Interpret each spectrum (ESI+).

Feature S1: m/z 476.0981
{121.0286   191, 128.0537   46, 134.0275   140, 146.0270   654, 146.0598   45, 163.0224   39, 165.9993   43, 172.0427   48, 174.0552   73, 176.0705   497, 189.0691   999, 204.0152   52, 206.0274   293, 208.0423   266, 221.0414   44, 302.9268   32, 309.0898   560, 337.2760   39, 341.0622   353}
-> C18H26N3O6S3+; most likely C18H25N3O6S3 as [M+H]+. No structure assigned. Confidence 0.78. Observed at 2.3 min.
Peak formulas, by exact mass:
121.0286: C7H5O2+
128.0537: C6H10NS+
134.0275: C4H8NO2S+
146.0270: C5H8NO2S+
146.0598: C9H8NO+
165.9993: C4H8NO2S2+
172.0427: C7H10NO2S+
174.0552: C10H8NO2+
176.0705: C10H10NO2+
204.0152: C7H10NO2S2+
206.0274: C10H8NO2S+
208.0423: C10H10NO2S+
309.0898: C14H17N2O4S+ (loss of C4H9NO2S2)
341.0622: C14H17N2O4S2+ (loss of C4H9NO2S)

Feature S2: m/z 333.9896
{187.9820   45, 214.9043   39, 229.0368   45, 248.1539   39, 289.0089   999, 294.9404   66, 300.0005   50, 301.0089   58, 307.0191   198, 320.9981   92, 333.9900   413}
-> Candidate ion formulas, none certain: C15H13BrNOS+ 0.14. Observed at 2.7 min.

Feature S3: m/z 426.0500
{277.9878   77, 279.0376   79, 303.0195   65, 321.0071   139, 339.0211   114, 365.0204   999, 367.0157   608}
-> Candidate ion formulas, none certain: C12H21NNaO10S2+ 0.29. Observed at 2.2 min.

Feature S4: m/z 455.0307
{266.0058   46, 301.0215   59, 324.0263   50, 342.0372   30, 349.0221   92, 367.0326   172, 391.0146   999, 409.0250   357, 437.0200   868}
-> Candidate ion formulas, none certain: C18H16ClN2O8S+ 0.14. Mass differences fit H2O to 437.0200, CH2O2 to 409.0250, CH2O2 + H2O to 391.0146. Observed at 3.0 min.

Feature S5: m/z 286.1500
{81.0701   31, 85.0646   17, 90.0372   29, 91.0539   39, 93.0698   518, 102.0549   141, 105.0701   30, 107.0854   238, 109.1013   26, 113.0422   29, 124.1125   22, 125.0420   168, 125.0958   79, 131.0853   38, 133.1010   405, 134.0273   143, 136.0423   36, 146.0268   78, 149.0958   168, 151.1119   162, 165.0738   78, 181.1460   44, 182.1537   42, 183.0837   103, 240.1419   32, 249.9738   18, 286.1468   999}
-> Candidate ion formulas, none certain: C10H24NO8+ 0.42. Small ions: 81.0701 C6H9+. Observed at 2.4 min.

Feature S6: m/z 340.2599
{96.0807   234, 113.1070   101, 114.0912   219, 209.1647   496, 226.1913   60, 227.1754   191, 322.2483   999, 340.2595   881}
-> [M+H]+ of C18H33N3O3; best candidate, uncertain: O=C1CCCCCNC(=O)CCCCCNC(=O)CCCCCN1. Class: Lactams. Confidence 0.64. Observed at 2.0 min.
Peak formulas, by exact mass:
96.0807: C6H10N+
113.1070: C6H13N2+
114.0912: C6H12NO+
209.1647: C12H21N2O+ (loss of C6H13NO2)
226.1913: C12H24N3O+ (loss of C6H10O2)
227.1754: C12H23N2O2+ (loss of C6H11NO)
322.2483: C18H32N3O2+ (loss of H2O)
340.2595: precursor
Structure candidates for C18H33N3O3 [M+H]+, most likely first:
O=C1CCCCCNC(=O)CCCCCNC(=O)CCCCCN1: 64%
none of these: 36%

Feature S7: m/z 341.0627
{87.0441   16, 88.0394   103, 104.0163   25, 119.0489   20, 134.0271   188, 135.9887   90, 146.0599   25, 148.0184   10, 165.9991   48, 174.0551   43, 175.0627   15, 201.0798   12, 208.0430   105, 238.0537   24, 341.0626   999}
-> Candidate ion formulas, none certain: C14H17N2O4S2+ 0.78. Top candidate: [M+H]+ of C14H16N2O4S2. If C14H17N2O4S2+: fragment formulas: 238.0537 C11H12NO3S+, 208.0430 C10H10NO2S+, 174.0551 C10H8NO2+, 165.9991 C4H8NO2S2+, 146.0599 C9H8NO+, 135.9887 C3H6NOS2+, 134.0271 C4H8NO2S+, 119.0489 C8H7O+, 104.0163 C3H6NOS+, 88.0394 C3H6NO2+, 87.0441 C4H7O2+. Observed at 2.4 min.

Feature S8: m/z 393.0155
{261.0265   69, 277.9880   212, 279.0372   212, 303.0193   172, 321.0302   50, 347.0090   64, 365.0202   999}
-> Candidate ion formulas, none certain: C13H14ClN2O8S+ 0.24. Mass differences fit CO to 365.0202. Observed at 2.1 min.

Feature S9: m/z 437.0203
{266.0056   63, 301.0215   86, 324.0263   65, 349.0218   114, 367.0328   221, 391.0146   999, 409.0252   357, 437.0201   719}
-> Candidate ion formulas, none certain: C18H14ClN2O7S+ 0.35. Mass differences fit CO to 409.0252, CH2O2 to 391.0146. Observed at 3.0 min.

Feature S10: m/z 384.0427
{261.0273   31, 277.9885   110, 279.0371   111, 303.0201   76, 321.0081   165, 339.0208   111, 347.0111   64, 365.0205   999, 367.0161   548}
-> Candidate ion formulas, none certain: C14H17Cl2FNO6+ 0.10. Mass differences fit NH3 to 367.0161, CH3NO to 339.0208. Observed at 2.2 min.

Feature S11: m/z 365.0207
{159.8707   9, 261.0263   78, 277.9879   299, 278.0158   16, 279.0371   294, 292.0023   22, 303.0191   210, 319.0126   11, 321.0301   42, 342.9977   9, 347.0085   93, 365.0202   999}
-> Candidate ion formulas, none certain: C12H14ClN2O7S+ 0.18; C16H10N2NaO5S+ 0.13. Mass differences fit CO2 to 321.0301. Observed at 2.0 min.

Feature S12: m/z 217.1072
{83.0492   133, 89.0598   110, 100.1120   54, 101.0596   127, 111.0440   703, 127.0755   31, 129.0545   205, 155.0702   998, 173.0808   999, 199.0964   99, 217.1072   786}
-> Tentatively Lactone G (AA-DEG), O=C1CCCCC(=O)OCCOCCO1 or a related isomer (C10H16O5, [M+H]+). Confidence 0.62. Observed at 2.3 min.
Peak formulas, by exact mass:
83.0492: C5H7O+ (loss of C5H10O4)
89.0598: C4H9O2+ (loss of C6H8O3)
101.0596: C5H9O2+ (loss of C5H8O3)
111.0440: C6H7O2+ (loss of C4H10O3)
129.0545: C6H9O3+ (loss of C4H8O2)
155.0702: C8H11O3+ (loss of C2H6O2)
173.0808: C8H13O4+ (loss of C2H4O)
199.0964: C10H15O4+ (loss of H2O)
217.1072: precursor
Structure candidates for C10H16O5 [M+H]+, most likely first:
Lactone G (AA-DEG), O=C1CCCCC(=O)OCCOCCO1: 50%
none of these: 50%

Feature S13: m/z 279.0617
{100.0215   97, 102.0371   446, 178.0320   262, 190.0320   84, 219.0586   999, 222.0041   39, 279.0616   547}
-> C13H15N2OS2+; most likely C13H14N2OS2 as [M+H]+. No structure assigned. Confidence 0.90. Observed at 3.1 min.
Peak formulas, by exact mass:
100.0215: C4H6NS+ (loss of C9H9NOS)
102.0371: C4H8NS+ (loss of C9H7NOS)
178.0320: C9H8NOS+ (loss of C4H7NS)
190.0320: C10H8NOS+ (loss of C3H7NS)
219.0586: C11H11N2OS+ (loss of C2H4S)
279.0616: precursor

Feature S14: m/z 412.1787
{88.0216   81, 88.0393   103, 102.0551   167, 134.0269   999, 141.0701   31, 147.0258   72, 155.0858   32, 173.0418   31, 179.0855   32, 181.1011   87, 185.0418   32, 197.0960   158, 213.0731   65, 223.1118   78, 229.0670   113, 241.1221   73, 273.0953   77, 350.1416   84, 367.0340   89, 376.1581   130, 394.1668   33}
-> Best ion formula, uncertain: C20H30NO6S+. Confidence 0.82. Observed at 2.5 min.
Peak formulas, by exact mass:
88.0216: C3H6NS+
88.0393: C3H6NO2+
102.0551: C4H8NO2+
134.0269: C4H8NO2S+
147.0258: C9H7S+
181.1011: C14H13+
197.0960: C14H13O+
213.0731: C14H13S+ (loss of C6H17NO6)
223.1118: C16H15O+ (loss of C4H15NO5S)
241.1221: C16H17O2+ (loss of C4H13NO4S)
350.1416: C18H24NO4S+ (loss of C2H6O2)
376.1581: C20H26NO4S+ (loss of 2 H2O)

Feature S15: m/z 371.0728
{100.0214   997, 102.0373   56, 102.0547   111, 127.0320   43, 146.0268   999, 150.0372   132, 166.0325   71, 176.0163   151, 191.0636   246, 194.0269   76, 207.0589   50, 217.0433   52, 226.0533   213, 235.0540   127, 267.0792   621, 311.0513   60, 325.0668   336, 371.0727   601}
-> Best ion formula, uncertain: C15H19N2O5S2+. Confidence 0.90. Observed at 2.9 min.
Peak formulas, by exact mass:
100.0214: C4H6NS+
102.0373: C4H8NS+
102.0547: C4H8NO2+
127.0320: C5H7N2S+
146.0268: C5H8NO2S+
150.0372: C8H8NS+
166.0325: C8H8NOS+
176.0163: C9H6NOS+ (loss of C6H13NO4S)
191.0636: C10H11N2S+ (loss of C5H8O5S)
194.0269: C9H8NO2S+ (loss of C6H11NO3S)
207.0589: C10H11N2OS+ (loss of C5H8O4S)
217.0433: C11H9N2OS+ (loss of C4H10O4S)
226.0533: C10H12NO3S+ (loss of C5H7NO2S)
235.0540: C11H11N2O2S+ (loss of C4H8O3S)
267.0792: C12H15N2O3S+ (loss of C3H4O2S)
311.0513: C13H15N2O3S2+ (loss of C2H4O2)
325.0668: C14H17N2O3S2+ (loss of CH2O2)
371.0727: precursor

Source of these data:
Species: Pseudomonas
Instrument: Q Exactive
Study design: Bioactivity-guided fractionation of a crude Pseudomonas extract. The extract was separated by solid-phase extraction steps and numbered fractions, which were analysed by LC-MS/MS.
Fraction: 12
Data set: Fractions Pseudomonas
